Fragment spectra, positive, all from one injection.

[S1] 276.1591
	276.160;100 = precursor
	85.029;95 = C4H5O2+
	115.021;18
	217.053;11
	258.150;3
Tentative composition C16H22NO3+. Elutes at 2.4 min.

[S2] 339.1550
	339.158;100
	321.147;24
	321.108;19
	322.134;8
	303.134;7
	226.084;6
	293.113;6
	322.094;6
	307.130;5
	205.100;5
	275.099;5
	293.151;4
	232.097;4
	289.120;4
Losses from the precursor: H2O to 321.147, CH4O to 307.130, 2 H2O to 303.134, CH2O2 to 293.151. Elutes at 2.6 min.

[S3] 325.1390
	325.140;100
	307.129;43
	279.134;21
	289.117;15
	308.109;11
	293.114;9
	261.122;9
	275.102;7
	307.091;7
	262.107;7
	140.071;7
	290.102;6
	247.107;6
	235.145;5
Ion formula C15H21N2O6+; adduct and structure open. Elutes at 2.5 min.

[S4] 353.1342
	353.134;100 = precursor
	335.124;73 = C16H19N2O6+ (loss of H2O)
	317.112;23
	118.086;23 = C5H12NO2+
	335.161;20
	307.128;17
	336.110;17
	335.084;15
	289.115;14
	293.114;12 = C14H17N2O5+ (loss of C2H4O2)
	119.091;11
	275.102;11
	291.134;11
	98.060;10 = C5H8NO+
Tentative composition C16H21N2O7+. Elutes at 2.1 min.

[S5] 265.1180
	265.120;100 = precursor
	247.145;32
	247.109;30 = C13H15N2O3+ (loss of H2O)
	221.128;16 = C12H17N2O2+ (loss of CO2)
	219.114;10 = C12H15N2O2+ (loss of CH2O2)
	247.036;9
	233.092;6 = C12H13N2O3+ (loss of CH4O)
	248.128;6
	203.118;6 = C12H15N2O+ (loss of CH2O3)
	248.091;5
	229.099;5 = C13H13N2O2+ (loss of 2 H2O)
	220.097;4 = C12H14NO3+ (loss of CH3NO)
	219.148;4
	205.099;4
Ion formula C13H17N2O4+; adduct and structure open. Elutes at 2.5 min.

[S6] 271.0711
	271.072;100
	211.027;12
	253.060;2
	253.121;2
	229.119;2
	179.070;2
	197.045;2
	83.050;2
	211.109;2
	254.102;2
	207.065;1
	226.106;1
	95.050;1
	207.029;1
Fragments with one fitting formula: 95.050 C6H7O+, 83.050 C5H7O+. Tentative formulas, best first: C14H11N2O4+ (42% of fragment height). Top candidate: [M+H]+ of C14H10N2O4. Elutes at 2.6 min.

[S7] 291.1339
	291.135;100 = precursor
	273.124;15 = C15H17N2O3+ (loss of H2O)
	245.129;15 = C14H17N2O2+ (loss of CH2O2)
	273.160;13
	255.149;11
	259.108;9 = C14H15N2O3+ (loss of CH4O)
	166.123;7 = C10H16NO+
	273.087;6
	240.125;6
	231.114;5 = C13H15N2O2+ (loss of C2H4O2)
	226.110;4 = C14H14N2O+•
	247.144;4 = C14H19N2O2+ (loss of CO2)
	263.139;3 = C14H19N2O3+ (loss of CO)
	274.143;3
Tentative composition C15H19N2O4+. Elutes at 2.7 min.

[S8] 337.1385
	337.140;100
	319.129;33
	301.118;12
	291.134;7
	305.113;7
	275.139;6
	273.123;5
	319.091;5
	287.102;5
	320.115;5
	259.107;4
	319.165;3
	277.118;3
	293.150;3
Ion formula C16H21N2O6+; adduct and structure open. Elutes at 2.3 min.

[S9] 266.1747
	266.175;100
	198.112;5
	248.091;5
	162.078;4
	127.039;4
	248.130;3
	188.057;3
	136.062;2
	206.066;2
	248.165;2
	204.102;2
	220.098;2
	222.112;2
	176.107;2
Tentative composition C15H24NO3+. Elutes at 2.1 min.

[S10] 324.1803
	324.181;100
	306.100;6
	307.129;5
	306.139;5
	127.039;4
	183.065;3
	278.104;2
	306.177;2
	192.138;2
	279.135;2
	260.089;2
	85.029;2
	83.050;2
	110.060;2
Tentative composition C17H26NO5+. This ion alone may not settle the call. Elutes at 2.2 min.

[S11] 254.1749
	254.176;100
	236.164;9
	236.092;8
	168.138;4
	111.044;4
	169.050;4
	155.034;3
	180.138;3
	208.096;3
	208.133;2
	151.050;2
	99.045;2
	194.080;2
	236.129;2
Tentative composition C14H24NO3+. Elutes at 2.2 min.

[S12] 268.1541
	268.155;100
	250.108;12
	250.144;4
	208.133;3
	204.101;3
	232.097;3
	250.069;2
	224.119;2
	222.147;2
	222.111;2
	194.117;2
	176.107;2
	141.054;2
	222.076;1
Ion formula C14H22NO4+; adduct and structure open. Elutes at 1.9 min.

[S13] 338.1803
	306.154;100
	130.086;65 = C6H12NO2+
	160.097;39 = C7H14NO3+
	87.045;30 = C4H7O2+
	320.117;29
	146.081;27 = C6H12NO3+
	84.045;26 = C4H6NO+
	98.060;23 = C5H8NO+
	321.108;22
	288.143;20
	104.071;16 = C4H10NO2+
	128.071;14 = C6H10NO2+
	94.065;12 = C6H8N+
	111.044;11 = C6H7O2+
Ion C14H28NO8+, likely [M+H]+ of C14H27NO8; structure open. Likely class: Organooxygen compounds. Elutes at 1.9 min.

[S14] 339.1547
	339.156;100 = precursor
	321.145;24 = C16H21N2O5+ (loss of H2O)
	321.107;24
	307.159;14
	293.112;11
	303.097;11
	130.086;9 = C6H12NO2+
	303.134;9 = C16H19N2O4+ (loss of 2 H2O)
	275.101;7
	322.129;6 = C16H20NO6+ (loss of NH3)
	293.150;6 = C15H21N2O4+ (loss of CH2O2)
	87.044;5 = C4H7O2+
	322.092;5
	131.090;5
Tentative composition C16H23N2O6+. Elutes at 2.2 min.

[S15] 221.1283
	221.128;100 = precursor
	203.118;53 = C12H15N2O+ (loss of H2O)
	175.123;21 = C11H15N2+ (loss of CH2O2)
	146.084;9 = C9H10N2+•
	188.094;3
	143.034;2
	203.082;2
	160.100;2
	164.095;2
	163.086;2
Ion C12H17N2O2+, likely [M+H]+ of C12H16N2O2; structure open. Elutes at 2.4 min.

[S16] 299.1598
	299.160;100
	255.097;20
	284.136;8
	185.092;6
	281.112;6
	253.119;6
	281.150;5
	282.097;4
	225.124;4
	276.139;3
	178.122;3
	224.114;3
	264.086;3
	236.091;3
Ion formula C14H23N2O5+; adduct and structure open. Elutes at 2.2 min.

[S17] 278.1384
	278.140;100 = precursor
	260.092;9
	128.071;8 = C6H10NO2+
	228.123;6
	246.134;5
	232.097;5 = C13H14NO3+ (loss of C2H6O)
	260.130;4 = C15H18NO3+ (loss of H2O)
	163.087;3
	83.050;3 = C5H7O+
	110.060;3 = C6H8NO+
	196.097;3 = C10H14NO3+ (loss of C5H6O)
	85.029;3 = C4H5O2+
	111.044;2 = C6H7O2+
	260.164;2
Ion formula C15H20NO4+; adduct and structure open. Elutes at 2.1 min.

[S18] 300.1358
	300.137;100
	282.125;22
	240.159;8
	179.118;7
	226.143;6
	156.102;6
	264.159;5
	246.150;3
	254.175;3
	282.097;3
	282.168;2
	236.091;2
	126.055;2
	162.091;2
Losses from the precursor: H2O to 282.125, HCl to 264.159. Fragments with one fitting formula: 156.102 C8H14NO2+, 126.055 C6H8NO2+. Elutes at 2.0 min.

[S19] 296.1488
	296.150;100 = precursor
	97.029;16 = C5H5O2+
	187.060;16 = C8H11O5+
	88.040;15 = C3H6NO2+
	127.039;14 = C6H7O3+
	236.129;12 = C13H18NO3+ (loss of C2H4O2)
	238.107;9 = C12H16NO4+ (loss of C3H6O)
	278.104;8
	178.086;7 = C10H12NO2+
	136.062;6 = C4H10NO4+
	103.039;6 = C4H7O3+
	211.097;5 = C11H15O4+ (loss of C4H7NO)
	278.142;4
	247.081;4
Ion C15H22NO5+, likely [M+H]+ of C15H21NO5; structure open. Elutes at 1.9 min.

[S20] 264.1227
	264.124;100 = precursor
	246.112;24
	196.097;9 = C10H14NO3+ (loss of C4H4O)
	128.071;8 = C6H10NO2+
	218.117;8 = C13H16NO2+ (loss of CH2O2)
	214.107;7
	232.117;5
	111.044;4 = C6H7O2+
	126.055;4 = C6H8NO2+
	228.101;3
	83.050;3 = C5H7O+
	110.060;3 = C6H8NO+
	220.133;3 = C13H18NO2+ (loss of CO2)
	84.045;2 = C4H6NO+
Ion formula C14H18NO4+; adduct and structure open. Elutes at 2.0 min.

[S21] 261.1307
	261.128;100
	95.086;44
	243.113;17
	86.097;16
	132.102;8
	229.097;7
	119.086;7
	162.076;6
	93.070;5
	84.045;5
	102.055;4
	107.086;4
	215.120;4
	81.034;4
Fragments with one fitting formula: 132.102 C6H14NO2+, 119.086 C9H11+, 107.086 C8H11+, 102.055 C4H8NO2+, 95.086 C7H11+, 93.070 C7H9+, 81.034 C5H5O+. Elutes at 2.5 min.

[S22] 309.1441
	309.146;100 = precursor
	291.098;29
	291.134;26 = C15H19N2O4+ (loss of H2O)
	292.082;8
	124.112;8 = C8H14N+
	263.103;8 = C13H15N2O4+ (loss of C2H6O)
	247.108;6 = C13H15N2O3+ (loss of C2H6O2)
	263.139;6 = C14H19N2O3+ (loss of CH2O2)
	273.122;6
	273.088;5
	124.076;5 = C7H10NO+
	184.097;5 = C9H14NO3+
	274.072;5
	246.076;4 = C13H12NO4+ (loss of C2H9NO)
Ion formula C15H21N2O5+; adduct and structure open. Elutes at 2.1 min.

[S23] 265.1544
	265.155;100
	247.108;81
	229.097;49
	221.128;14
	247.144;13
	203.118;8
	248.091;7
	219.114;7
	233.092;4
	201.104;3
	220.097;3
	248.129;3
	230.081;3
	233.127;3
Ion formula C14H21N2O3+; adduct and structure open. A better scan would help confirm this. Elutes at 2.7 min.

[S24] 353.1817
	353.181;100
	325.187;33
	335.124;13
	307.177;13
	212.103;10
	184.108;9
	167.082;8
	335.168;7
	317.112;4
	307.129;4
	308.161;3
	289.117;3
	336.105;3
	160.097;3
Ion formula C16H25N4O5+; adduct and structure open. Elutes at 2.5 min.

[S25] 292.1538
	292.155;100 = precursor
	274.144;8 = C16H20NO3+ (loss of H2O)
	274.108;6
	246.113;3 = C14H16NO3+ (loss of C2H6O)
	96.081;3 = C6H10N+
	115.039;3 = C5H7O3+
	264.121;3
	110.097;3 = C7H12N+
	122.060;2 = C7H8NO+
	192.065;2 = C10H10NO3+
	275.140;2
	206.082;2 = C11H12NO3+ (loss of C5H10O)
	111.044;2 = C6H7O2+
	139.039;2 = C7H7O3+
Ion C16H22NO4+, likely [M+H]+ of C16H21NO4; structure open. Elutes at 2.3 min.

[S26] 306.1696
	306.170;100 = precursor
	96.081;10 = C6H10N+
	274.144;9 = C16H20NO3+ (loss of CH4O)
	288.127;2
	256.134;2 = C16H18NO2+ (loss of CH6O2)
	288.163;2
	228.139;2 = C15H18NO+ (loss of C2H6O3)
	271.082;2
	225.076;1
	289.120;1
	138.055;1 = C7H8NO2+
	119.085;1 = C9H11+
	246.151;1 = C15H20NO2+ (loss of C2H4O2)
	110.060;1 = C6H8NO+
[M+H]+ of C17H23NO4; a weak lead is COC1CC=C2CCN3CCCC4(O)COC(=O)C=C4C23C1 or something close to it. Elutes at 2.3 min.
Chance of each structure for C17H23NO4 [M+H]+: COC1CC=C2CCN3CCCC4(O)COC(=O)C=C4C23C1, p=18%; something else, p=82%

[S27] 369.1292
	351.119;100 = C16H19N2O7+ (loss of H2O)
	369.129;99 = precursor
	333.107;20
	319.093;19 = C15H15N2O6+ (loss of CH6O2)
	291.098;16 = C14H15N2O5+ (loss of C2H6O3)
	305.113;16
	229.098;14 = C13H13N2O2+
	352.100;14
	323.125;13 = C15H19N2O6+ (loss of CH2O2)
	337.102;12
	351.159;12
	275.102;11
	334.090;10
	261.124;9 = C14H17N2O3+
Ion C16H21N2O8+, likely [M+H]+ of C16H20N2O8; structure open. Elutes at 1.8 min.

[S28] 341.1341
	341.133;100 = precursor
	323.123;87
	324.107;59
	305.110;29
	295.128;28
	323.163;27
	306.099;25 = C15H16NO6+ (loss of H2O + NH3)
	278.103;22 = C14H16NO5+ (loss of CH5NO2)
	111.045;21 = C6H7O2+
	277.113;21
	296.111;19
	189.090;17
	217.083;17 = C8H13N2O5+
	259.095;17
Ion formula C15H21N2O7+; adduct and structure open. Elutes at 2.3 min.

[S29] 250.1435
	250.144;100 = precursor
	232.097;7
	232.134;6 = C14H18NO2+ (loss of H2O)
	218.102;5
	126.055;4 = C6H8NO2+
	176.107;4 = C11H14NO+ (loss of C3H6O2)
	204.102;3 = C12H14NO2+ (loss of C2H6O)
	111.044;3 = C6H7O2+
	200.092;3
	188.126;2
	140.070;2 = C7H10NO2+
	158.081;2 = C7H12NO3+ (loss of C7H8)
	84.045;2 = C4H6NO+
	190.122;2 = C12H16NO+ (loss of C2H4O2)
Ion formula C14H20NO3+; adduct and structure open. Elutes at 1.8 min.

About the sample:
Source given for the study: environmental samples
MS platform: Q Exactive
Run details: storage ph: 2; material: seawater extracted on PPL resin; dose: 0 ng; treatment: xenobiotic mix spike; time: 20 h; setting: coastal seawater pier
Study: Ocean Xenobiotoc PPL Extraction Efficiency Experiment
